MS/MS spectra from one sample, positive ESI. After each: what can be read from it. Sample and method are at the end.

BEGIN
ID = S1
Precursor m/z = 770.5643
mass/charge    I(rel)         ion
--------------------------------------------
86.098         19
125.000        17
184.075        1000
572.539        12
590.551        17
595.467        44             C32H68O7P+
629.547        273            C41H73O4+
711.440        13
752.594        23
752.633        13
770.567        503            C43H81NO8P+ precursor
END
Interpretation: Tentative composition C43H81NO8P+.

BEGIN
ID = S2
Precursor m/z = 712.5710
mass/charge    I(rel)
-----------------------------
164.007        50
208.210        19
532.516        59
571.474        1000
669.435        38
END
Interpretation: Tentative composition C41H78NO8+.

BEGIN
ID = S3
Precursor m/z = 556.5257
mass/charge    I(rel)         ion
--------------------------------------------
60.043         17
89.060         106
133.086        164
177.112        182
198.216        22
209.207        22
210.218        125
221.129        11
228.229        125            C14H30NO+
283.183        17
310.312        17
328.322        95             C20H42NO2+
371.223        86
520.498        129
538.514        1000           C34H68NO3+ (loss of H2O)
556.533        35             C34H70NO4+ precursor
END
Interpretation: Tentatively the lipid Cer 34:0;O3 (C34H69NO4, [M+H]+).

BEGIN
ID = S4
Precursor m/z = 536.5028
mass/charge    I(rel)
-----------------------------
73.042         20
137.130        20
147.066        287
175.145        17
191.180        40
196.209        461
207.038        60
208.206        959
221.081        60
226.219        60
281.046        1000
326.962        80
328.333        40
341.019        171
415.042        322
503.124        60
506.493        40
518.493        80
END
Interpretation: The ion is C34H66NO3+.

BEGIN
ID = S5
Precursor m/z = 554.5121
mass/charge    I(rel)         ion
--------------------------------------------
81.070         13
155.145        25
179.100        11
191.177        38
196.203        212
208.208        1000           C14H26N+
226.219        79             C14H28NO+
283.037        25
301.907        11
310.302        25
328.320        51             C20H42NO2+
355.079        25
384.769        25
472.503        25
506.477        138
518.490        276            C34H64NO2+ (loss of 2 H2O)
534.791        11
536.489        66
END
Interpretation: Tentative composition C34H68NO4+. Another ion of the same compound would help confirm this.

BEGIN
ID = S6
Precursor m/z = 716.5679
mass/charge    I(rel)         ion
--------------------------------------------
208.204        22
518.493        41             C34H64NO2+
536.502        36
575.502        1000           C37H67O4+
698.556        30
END
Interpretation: Tentative composition C40H78NO9+.

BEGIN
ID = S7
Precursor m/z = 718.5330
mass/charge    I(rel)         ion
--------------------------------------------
184.073        18
577.517        1000           C37H69O4+
718.540        10             C39H77NO8P+ precursor
END
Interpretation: Tentative composition C39H77NO8P+. Likely class: Glycerophospholipids.

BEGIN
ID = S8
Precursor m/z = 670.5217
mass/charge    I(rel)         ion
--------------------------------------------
180.172        37
196.201        49
208.206        849            C14H26N+
226.221        49
280.269        12
300.276        24
300.303        61
322.213        12
478.458        224            C31H60NO2+
488.947        24
490.462        1000           C32H60NO2+
492.474        302            C32H62NO2+
508.475        359            C32H62NO3+
529.397        49
652.383        37
670.529        502            C38H72NO8+ precursor
END
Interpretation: Tentatively the lipid HexCer 32:2;O2 (C38H71NO8, [M+H]+).

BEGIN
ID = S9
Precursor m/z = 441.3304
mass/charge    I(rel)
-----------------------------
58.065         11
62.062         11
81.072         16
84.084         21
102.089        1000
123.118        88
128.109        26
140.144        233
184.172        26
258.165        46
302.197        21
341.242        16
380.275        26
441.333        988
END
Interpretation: C24H45N2O5+; most likely C24H44N2O5 as [M+H]+. No structure assigned.

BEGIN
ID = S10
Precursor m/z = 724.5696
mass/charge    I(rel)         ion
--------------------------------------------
55.022         21
147.115        21
184.066        24
187.068        21
207.175        72             C14H23O+
234.223        48             C16H28N+
339.276        24
356.331        24
544.508        1000           C36H66NO2+
546.497        24
546.530        123            C36H68NO2+
562.510        99
562.540        48             C40H68N+
583.502        235            C39H67O3+
583.522        99             C36H71O5+
601.492        24
681.485        48
724.579        72             C42H78NO8+ precursor
END
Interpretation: C42H78NO8+; most likely C42H77NO8 as [M+H]+. No structure assigned.

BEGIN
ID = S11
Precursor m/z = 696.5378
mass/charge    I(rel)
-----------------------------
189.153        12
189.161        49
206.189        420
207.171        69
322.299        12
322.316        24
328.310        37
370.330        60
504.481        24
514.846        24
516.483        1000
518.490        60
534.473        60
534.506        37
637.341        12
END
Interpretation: The ion is C40H74NO8+.

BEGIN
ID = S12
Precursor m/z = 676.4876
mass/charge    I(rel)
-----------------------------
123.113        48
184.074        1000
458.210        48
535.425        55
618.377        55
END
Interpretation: Probably PC 28:1, C36H70NO8P, as [M+H]+.

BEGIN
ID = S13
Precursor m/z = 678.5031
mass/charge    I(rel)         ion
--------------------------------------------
184.073        1000           C5H15NO4P+
537.486        22
678.507        253            C36H73NO8P+ precursor
END
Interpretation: Probably PC 28:0, C36H72NO8P, as [M+H]+.

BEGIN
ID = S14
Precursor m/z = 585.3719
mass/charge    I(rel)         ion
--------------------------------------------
102.091        58             C5H12NO+
184.173        19
202.104        38
284.188        28
302.192        5              C22H24N+
385.262        14             C21H37O6+
402.206        23
467.361        11
485.344        21
585.373        1000           C30H53N2O9+ precursor
END
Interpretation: Tentative composition C30H53N2O9+.

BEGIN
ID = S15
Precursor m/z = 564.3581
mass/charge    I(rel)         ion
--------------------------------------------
89.060         1000           C4H9O2+
131.033        89             C5H7O4+
131.078        89
133.087        511            C6H13O3+
154.083        78
175.094        89
177.102        182
197.129        78
221.126        182
221.135        182            C17H17+
265.159        89             C19H21O+
283.171        78             C19H23O2+
317.171        78
489.393        78
547.283        89
547.312        182
553.047        78
END
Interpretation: Likely dodecaethylene glycol, OCCOCCOCCOCCOCCOCCOCCOCCOCCOCCOCCOCCO (C24H50O13, [M+NH4]+). Likely class: Organooxygen compounds.
Possible structures for C24H50O13 [M+NH4]+ (probability): 0.71 dodecaethylene glycol, OCCOCCOCCOCCOCCOCCOCCOCCOCCOCCOCCOCCO; 0.04 COC(COCCOCCOCCOCCOCCOCCOCCOCCOCCOCCO)OC; 0.04 OCCOCCOCCOCCOCCOCCCCOCCOCCOCCOCCOCCOO; 0.21 something else
